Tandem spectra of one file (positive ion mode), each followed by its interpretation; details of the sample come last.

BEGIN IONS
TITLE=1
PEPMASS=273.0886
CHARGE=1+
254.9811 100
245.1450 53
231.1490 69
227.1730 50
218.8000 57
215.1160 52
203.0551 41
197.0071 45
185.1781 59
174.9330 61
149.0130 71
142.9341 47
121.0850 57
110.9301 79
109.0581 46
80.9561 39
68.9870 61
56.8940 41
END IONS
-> Unknown. tR 89 s.

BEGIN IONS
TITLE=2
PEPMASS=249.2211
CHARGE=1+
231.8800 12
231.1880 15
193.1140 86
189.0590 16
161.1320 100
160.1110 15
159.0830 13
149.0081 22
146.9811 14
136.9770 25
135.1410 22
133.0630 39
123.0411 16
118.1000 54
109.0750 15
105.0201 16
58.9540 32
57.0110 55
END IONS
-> Tentative composition C17H29O+. Much of the strong signal is not assigned to this ion. tR 91 s.

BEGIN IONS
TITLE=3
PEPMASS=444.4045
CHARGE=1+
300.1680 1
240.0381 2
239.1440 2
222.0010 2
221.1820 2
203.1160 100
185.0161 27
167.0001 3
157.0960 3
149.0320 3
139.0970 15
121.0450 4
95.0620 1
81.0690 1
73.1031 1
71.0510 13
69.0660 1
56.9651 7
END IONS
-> The ion is C26H54NO4+. A better scan would help confirm this. tR 92 s.

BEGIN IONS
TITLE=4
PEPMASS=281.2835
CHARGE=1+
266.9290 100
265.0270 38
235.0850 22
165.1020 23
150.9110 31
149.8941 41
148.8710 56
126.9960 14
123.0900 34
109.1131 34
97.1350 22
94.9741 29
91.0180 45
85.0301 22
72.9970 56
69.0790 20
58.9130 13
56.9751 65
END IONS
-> No confident match or formula. tR 92 s.

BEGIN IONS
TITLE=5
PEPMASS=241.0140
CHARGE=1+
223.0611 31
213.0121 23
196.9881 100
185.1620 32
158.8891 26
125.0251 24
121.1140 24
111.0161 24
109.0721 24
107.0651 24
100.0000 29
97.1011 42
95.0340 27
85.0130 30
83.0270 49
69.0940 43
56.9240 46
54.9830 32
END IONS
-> Unknown. tR 93 s.

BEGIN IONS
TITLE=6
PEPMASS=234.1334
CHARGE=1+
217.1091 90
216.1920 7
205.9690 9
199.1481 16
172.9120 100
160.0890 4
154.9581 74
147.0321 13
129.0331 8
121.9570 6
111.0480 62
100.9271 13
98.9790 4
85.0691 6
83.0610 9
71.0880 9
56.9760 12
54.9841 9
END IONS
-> Tentative composition C10H20NO5+. Another ion of the same compound would help confirm this. Much of the strong signal is not assigned to this ion. tR 94 s.

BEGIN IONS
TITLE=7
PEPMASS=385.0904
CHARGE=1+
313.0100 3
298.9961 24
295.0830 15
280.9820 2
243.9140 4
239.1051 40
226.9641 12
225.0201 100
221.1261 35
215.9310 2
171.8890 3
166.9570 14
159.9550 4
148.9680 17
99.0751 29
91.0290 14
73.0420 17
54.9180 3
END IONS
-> Reads as siloxane background ion. A better scan would help confirm this. (p = 0.93). tR 95 s.

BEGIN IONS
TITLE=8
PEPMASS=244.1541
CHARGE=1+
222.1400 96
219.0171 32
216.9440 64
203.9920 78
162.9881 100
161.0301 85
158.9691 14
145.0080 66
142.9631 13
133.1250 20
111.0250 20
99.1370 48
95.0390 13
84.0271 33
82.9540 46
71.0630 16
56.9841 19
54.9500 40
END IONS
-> The ion is C12H22NO4+. A better scan would help confirm this. Much of the strong signal is not assigned to this ion. tR 95 s.

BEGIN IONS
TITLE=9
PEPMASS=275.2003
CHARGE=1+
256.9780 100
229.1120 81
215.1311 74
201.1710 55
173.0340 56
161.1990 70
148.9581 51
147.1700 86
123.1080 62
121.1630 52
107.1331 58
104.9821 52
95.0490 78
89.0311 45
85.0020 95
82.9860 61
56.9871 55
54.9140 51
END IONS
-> Tentative composition C18H27O2+. tR 95 s.

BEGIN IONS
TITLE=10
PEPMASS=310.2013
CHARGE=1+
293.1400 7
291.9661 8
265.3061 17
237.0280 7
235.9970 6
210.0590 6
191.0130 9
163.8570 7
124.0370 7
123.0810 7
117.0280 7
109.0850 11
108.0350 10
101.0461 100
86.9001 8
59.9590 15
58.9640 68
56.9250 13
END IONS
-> Tentative composition C17H28NO4+. tR 96 s.

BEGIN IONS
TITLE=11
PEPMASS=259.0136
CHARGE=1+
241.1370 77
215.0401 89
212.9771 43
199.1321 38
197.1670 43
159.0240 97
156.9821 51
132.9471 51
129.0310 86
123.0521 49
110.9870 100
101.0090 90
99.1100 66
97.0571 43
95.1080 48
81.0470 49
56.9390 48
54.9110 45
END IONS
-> No annotation. tR 98 s.

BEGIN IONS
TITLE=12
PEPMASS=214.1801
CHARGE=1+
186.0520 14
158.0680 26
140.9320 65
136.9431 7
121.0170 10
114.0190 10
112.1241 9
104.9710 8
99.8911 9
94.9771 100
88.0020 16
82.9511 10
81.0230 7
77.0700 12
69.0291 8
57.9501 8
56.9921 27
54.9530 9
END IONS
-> Tentative composition C12H24NO2+. Much of the strong signal is not assigned to this ion. tR 99 s.

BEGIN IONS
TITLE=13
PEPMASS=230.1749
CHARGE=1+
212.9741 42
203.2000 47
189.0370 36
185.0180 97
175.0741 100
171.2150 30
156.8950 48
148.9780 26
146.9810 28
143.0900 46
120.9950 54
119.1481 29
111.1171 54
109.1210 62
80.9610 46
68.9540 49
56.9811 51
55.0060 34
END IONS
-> Tentative composition C12H24NO3+. Much of the strong signal is not assigned to this ion. tR 99 s.

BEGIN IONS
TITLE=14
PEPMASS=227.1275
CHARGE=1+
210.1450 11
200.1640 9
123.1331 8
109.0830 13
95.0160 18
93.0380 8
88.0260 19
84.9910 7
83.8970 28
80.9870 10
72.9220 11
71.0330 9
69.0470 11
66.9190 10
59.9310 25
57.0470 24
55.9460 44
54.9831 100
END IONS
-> Tentative composition C12H19O4+. A better scan would help confirm this. Much of the strong signal is not assigned to this ion. tR 99 s.

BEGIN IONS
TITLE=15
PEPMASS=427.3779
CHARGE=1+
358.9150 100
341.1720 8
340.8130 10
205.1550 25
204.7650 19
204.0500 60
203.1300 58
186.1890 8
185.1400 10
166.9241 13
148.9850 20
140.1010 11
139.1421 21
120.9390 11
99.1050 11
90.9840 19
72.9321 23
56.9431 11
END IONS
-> The ion is C26H51O4+. A better scan would help confirm this. Much of the strong signal is not assigned to this ion. tR 99 s.

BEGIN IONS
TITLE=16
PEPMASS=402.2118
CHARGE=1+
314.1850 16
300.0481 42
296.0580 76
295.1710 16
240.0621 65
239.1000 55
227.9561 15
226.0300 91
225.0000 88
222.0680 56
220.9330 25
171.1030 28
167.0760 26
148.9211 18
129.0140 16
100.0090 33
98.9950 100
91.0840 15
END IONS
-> Reads as siloxane background ion. A better scan would help confirm this. (p = 0.93). tR 99 s.

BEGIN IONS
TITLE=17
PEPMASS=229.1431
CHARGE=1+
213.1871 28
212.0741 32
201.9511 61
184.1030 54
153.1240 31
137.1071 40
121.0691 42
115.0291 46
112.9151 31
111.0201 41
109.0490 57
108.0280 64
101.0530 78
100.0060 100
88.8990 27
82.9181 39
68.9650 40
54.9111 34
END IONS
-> Tentative composition C12H21O4+. Another ion of the same compound would help confirm this. Much of the strong signal is not assigned to this ion. tR 100 s.

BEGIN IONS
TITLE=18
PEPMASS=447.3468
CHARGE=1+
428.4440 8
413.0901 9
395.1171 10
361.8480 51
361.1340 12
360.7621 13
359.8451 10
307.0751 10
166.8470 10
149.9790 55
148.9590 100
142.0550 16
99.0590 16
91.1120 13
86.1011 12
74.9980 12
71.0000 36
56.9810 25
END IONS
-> Tentative composition C28H47O4+. Much of the strong signal is not assigned to this ion. tR 100 s.

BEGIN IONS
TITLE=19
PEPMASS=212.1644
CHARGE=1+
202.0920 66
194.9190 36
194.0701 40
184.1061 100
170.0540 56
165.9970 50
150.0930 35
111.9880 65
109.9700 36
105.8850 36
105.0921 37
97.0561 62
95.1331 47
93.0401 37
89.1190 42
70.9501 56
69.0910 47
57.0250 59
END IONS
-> Tentative composition C12H22NO2+. tR 101 s.

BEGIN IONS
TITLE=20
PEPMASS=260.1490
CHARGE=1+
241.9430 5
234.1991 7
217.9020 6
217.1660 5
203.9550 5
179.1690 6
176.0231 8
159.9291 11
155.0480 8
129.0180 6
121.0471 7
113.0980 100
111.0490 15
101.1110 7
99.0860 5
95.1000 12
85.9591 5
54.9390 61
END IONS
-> Tentative composition C12H22NO5+. A better scan would help confirm this. Much of the strong signal is not assigned to this ion. tR 101 s.

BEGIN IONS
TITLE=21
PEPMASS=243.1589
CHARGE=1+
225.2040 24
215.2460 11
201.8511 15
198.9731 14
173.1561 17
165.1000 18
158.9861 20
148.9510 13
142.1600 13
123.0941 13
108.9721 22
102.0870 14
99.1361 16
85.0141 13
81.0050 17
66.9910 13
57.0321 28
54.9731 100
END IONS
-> Tentative composition C13H23O4+. Another ion of the same compound would help confirm this. Much of the strong signal is not assigned to this ion. tR 101 s.

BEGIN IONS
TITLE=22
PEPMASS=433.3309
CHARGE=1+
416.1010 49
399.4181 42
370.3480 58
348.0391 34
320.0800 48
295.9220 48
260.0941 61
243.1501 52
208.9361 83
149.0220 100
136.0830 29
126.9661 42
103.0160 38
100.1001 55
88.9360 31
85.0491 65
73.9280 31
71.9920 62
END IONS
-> Tentative composition C27H45O4+. Much of the strong signal is not assigned to this ion. tR 101 s.

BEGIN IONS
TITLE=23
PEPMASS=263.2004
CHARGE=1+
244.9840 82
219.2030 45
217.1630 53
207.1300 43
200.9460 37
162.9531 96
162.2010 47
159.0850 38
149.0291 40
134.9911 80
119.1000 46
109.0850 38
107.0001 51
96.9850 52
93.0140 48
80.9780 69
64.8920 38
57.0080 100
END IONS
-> No confident match or formula. tR 102 s.

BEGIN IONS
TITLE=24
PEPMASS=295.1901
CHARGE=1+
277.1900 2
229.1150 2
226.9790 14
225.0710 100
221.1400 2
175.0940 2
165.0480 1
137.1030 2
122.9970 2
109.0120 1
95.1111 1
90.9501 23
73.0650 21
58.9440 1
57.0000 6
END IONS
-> Reads as siloxane background ion. A better scan would help confirm this. (p = 0.93). tR 103 s.

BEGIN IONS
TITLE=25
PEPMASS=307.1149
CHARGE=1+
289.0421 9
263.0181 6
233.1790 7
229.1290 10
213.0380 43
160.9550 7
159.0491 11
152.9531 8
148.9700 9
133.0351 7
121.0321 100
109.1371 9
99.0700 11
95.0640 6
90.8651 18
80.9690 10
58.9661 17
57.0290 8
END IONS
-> Tentative composition C14H20NaO6+. Another ion of the same compound would help confirm this. Much of the strong signal is not assigned to this ion. tR 103 s.

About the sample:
Sample origin: Homo sapiens
Instrument: Orbitrap Eclipse
Method: MS/MS in quadrupole linear ion trap
Material: plasma (NIST SRM 1950 reference material)
Study: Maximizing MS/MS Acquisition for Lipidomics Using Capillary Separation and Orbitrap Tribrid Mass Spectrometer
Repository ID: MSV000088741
